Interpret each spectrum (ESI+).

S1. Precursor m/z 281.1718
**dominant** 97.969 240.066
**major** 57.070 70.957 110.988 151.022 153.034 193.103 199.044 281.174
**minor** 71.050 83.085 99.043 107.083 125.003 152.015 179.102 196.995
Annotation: Best ion formula, uncertain: C14H26NaO4+. This spectrum alone may not be enough to confirm it. Some main peaks are unassigned, so the spectrum may be mixed.

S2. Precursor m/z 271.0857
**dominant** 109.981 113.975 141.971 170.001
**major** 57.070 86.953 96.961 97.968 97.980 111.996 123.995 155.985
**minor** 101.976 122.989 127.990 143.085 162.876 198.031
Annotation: Reads as iron adduct ion (FeC11H21NO3+). Estimated probability 0.88.

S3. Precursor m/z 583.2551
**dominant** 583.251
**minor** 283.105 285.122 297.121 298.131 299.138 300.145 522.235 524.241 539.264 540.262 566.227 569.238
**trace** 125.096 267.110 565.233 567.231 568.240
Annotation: Best ion formula, uncertain: C33H35N4O6+. Class: Tetrapyrroles and derivatives. Estimated probability 0.88.
Peak assignments: 125.096: C8H13O+ | 285.122: C16H17N2O3+ | 297.121: C17H17N2O3+ | 298.131: C17H18N2O3+• | 299.138: C17H19N2O3+ | 300.145: C14H22NO6+ | 522.235: C32H32N3O4+ | 539.264: C32H35N4O4+ | 566.227: C33H32N3O6+ | 569.238: C32H33N4O6+ | 583.251: precursor

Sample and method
Species: Homo sapiens
Acquired on: 6545 Q-TOF LC/MS
Dataset: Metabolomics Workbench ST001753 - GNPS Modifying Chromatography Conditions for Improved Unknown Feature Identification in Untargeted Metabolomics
